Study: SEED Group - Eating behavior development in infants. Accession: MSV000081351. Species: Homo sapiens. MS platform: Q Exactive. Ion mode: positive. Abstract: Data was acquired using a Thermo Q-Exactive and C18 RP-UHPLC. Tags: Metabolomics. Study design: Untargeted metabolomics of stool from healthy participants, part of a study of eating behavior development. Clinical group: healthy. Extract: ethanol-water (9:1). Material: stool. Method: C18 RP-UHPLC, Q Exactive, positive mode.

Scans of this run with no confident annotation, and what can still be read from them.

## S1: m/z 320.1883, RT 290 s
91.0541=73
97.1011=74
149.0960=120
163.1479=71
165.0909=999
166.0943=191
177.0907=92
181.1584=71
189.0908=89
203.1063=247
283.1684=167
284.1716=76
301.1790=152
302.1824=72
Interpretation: Composition C15H30NO4S+; not identified further. Class: Carboxylic acids and derivatives. This scan alone may not settle the call. Confidence 0.97.

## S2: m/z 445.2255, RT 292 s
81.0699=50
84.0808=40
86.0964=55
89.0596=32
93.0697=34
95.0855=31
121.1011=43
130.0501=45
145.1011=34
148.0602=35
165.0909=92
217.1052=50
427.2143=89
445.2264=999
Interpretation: Candidate ion formulas, none certain: C17H34N4NaO8+ 0.19. Losses from the precursor: H2O to 427.2143. Small ions: 145.1011 C11H13+, 130.0501 C5H8NO3+, 121.1011 C9H13+, 93.0697 C7H9+, 89.0596 C4H9O2+, 86.0964 C5H12N+, 84.0808 C5H10N+, 81.0699 C6H9+. Commonly read as 89.0596 (polyethylene glycol unit), 86.0964 (leucine or isoleucine immonium), 84.0808 (lysine or pipecolate immonium), though other structures fit.

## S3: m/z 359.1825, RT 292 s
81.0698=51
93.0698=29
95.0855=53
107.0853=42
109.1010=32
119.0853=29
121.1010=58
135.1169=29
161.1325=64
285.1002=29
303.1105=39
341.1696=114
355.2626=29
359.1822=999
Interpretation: Best ion formula, uncertain: C19H28NaO5+. Confidence 0.74.
